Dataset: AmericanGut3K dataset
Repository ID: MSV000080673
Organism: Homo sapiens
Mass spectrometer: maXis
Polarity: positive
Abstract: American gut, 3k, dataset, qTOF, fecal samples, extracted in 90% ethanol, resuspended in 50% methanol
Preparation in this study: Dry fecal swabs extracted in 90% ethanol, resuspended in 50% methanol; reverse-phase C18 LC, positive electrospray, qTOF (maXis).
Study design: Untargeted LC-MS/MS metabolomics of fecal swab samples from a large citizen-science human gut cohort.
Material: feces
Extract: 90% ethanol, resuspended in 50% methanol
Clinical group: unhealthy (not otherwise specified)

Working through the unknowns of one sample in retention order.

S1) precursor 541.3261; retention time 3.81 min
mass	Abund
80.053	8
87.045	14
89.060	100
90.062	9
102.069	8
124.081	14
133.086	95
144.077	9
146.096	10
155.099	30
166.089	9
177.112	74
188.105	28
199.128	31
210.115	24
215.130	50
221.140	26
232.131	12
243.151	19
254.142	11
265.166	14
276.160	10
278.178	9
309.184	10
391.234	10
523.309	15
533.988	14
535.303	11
Low-mass fragments fit 146.096 C10H12N+, 89.060 C4H9O2+.

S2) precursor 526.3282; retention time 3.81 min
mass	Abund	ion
87.046	11
89.060	71
103.039	15	C4H7O3+
111.074	8
124.081	15
127.050	7
133.085	100
146.098	18
155.100	20
166.090	13
174.080	7
175.088	9
177.114	51
188.104	9
199.125	10
207.055	8
215.127	29
221.146	13
243.148	26
245.122	7
265.162	12
282.187	11
309.182	9	C14H30O5P+
322.695	8
331.216	8
345.255	8
353.210	9	C16H34O6P+
518.590	8
Ion formula probably C28H49NO6P+. (p = 0.60)

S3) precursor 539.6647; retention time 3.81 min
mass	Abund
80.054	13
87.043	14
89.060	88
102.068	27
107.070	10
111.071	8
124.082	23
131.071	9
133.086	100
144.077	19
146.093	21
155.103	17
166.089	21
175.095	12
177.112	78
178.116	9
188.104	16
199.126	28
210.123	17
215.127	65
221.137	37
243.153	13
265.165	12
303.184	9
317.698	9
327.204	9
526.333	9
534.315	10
Low-mass fragments fit 131.071 C6H11O3+, 107.070 C4H11O3+, 89.060 C4H9O2+, 87.043 C4H7O2+.

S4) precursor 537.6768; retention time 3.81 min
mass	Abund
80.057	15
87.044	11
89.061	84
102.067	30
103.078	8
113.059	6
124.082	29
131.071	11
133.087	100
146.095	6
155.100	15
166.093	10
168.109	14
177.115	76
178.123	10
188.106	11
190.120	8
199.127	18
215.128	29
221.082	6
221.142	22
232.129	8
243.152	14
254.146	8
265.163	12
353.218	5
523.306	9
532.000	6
Low-mass fragments fit 146.095 C10H12N+, 131.071 C6H11O3+, 87.044 C4H7O2+.

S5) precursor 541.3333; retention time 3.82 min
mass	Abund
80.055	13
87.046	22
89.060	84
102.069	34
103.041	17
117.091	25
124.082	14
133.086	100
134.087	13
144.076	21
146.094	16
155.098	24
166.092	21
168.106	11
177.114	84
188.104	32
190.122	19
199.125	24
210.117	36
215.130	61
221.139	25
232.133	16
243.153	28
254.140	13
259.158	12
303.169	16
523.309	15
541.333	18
Ion formula probably C27H50NaO9+. This spectrum alone may not be enough to confirm it.

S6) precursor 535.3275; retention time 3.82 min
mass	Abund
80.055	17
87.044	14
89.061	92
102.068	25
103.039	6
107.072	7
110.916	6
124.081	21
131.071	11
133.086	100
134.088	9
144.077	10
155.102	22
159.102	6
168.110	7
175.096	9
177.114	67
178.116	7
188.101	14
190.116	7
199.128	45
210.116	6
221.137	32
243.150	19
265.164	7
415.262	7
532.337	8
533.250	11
Ion formula probably C30H47O8+. A better scan would help confirm this.

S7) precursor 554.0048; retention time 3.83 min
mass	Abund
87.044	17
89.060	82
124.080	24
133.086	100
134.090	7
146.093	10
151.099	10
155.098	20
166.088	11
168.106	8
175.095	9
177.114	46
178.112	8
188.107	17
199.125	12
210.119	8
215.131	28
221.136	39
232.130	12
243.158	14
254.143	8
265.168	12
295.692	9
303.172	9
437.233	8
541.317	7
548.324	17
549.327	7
Low-mass fragments fit 89.060 C4H9O2+, 87.044 C4H7O2+.

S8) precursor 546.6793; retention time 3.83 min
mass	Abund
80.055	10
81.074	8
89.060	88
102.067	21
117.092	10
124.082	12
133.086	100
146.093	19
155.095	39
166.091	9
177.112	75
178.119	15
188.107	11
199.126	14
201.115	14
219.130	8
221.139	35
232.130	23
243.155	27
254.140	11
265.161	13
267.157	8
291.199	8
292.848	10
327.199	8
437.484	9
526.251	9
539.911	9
Low-mass fragments fit 89.060 C4H9O2+.

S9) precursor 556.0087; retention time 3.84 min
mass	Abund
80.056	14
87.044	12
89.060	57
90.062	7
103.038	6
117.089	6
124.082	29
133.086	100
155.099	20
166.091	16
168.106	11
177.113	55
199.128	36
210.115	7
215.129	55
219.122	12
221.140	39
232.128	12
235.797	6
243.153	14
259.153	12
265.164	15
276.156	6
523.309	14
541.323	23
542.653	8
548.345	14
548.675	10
Low-mass fragments fit 103.038 C4H7O3+, 89.060 C4H9O2+, 87.044 C4H7O2+.

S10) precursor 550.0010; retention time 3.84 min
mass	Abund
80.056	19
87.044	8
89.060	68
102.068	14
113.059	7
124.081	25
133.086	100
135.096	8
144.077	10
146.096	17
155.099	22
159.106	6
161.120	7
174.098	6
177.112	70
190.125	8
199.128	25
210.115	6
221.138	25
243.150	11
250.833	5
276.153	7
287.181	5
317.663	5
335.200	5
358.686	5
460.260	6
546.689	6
Low-mass fragments fit 146.096 C10H12N+, 89.060 C4H9O2+, 87.044 C4H7O2+.

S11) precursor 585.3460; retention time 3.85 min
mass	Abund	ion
80.053	9
87.046	12
89.060	85	C4H9O2+
97.104	11
133.085	100
144.078	23
146.084	13
166.088	16
177.113	57
188.103	13
210.114	13
215.127	95	C11H19O4+
221.136	18
243.154	11
276.153	14
278.175	12
295.696	12
303.181	18	C15H27O6+
316.856	11
349.191	10
479.280	10
567.335	31	C27H51O12+ (H2O lost)
568.352	13
577.673	14
579.322	14
583.364	11
583.696	20
585.339	49
C27H53O13+; most likely C27H52O13 as [M+H]+. No structure assigned. (p = 0.75).
Structure candidates for C27H52O13 [M+H]+, most likely first: 0.10 O=C(O)CCCCCCCC(=O)OCCOCCOCCOCCOCCOCCOCCOCCOCCO (in silico); 0.06 C#CCOCCOCCOCCOCCOCCOCCOCCOCCOCCOCCOCCOCCO; 0.84 not listed

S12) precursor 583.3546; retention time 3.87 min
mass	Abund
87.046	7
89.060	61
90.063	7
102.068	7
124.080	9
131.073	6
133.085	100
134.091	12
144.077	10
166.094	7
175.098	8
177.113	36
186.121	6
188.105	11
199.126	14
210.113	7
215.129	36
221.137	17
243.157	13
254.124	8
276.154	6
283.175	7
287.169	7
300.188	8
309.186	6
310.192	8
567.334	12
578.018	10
Low-mass fragments fit 89.060 C4H9O2+.

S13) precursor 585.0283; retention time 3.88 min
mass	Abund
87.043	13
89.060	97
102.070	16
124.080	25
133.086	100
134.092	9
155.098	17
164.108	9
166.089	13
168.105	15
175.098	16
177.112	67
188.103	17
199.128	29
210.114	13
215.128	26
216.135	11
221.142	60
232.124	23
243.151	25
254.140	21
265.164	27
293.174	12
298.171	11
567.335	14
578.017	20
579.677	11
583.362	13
Low-mass fragments fit 89.060 C4H9O2+.

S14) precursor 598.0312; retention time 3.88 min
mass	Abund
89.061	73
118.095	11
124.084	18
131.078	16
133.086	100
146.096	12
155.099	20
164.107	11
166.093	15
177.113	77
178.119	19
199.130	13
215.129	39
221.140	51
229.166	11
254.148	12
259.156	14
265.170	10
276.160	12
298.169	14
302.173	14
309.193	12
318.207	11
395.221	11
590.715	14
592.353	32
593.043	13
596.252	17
Low-mass fragments fit 164.107 C10H14NO+, 146.096 C10H12N+.

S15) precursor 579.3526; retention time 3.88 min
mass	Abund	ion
80.055	18
87.044	14	C4H7O2+
89.059	100
102.067	8
124.080	21
133.087	81
155.103	11
166.086	10
168.076	7
176.110	8
177.067	8
177.109	48
178.117	16
190.120	8
199.125	12
213.792	13
217.096	12
221.139	30
243.151	18
277.173	8
283.176	8	C12H27O7+
287.186	13	C15H27O5+
350.414	8
354.211	10
437.234	14
577.282	8
577.331	8
577.622	10
Ion formula probably C32H51O9+. A better scan would help confirm this. (p = 0.86)
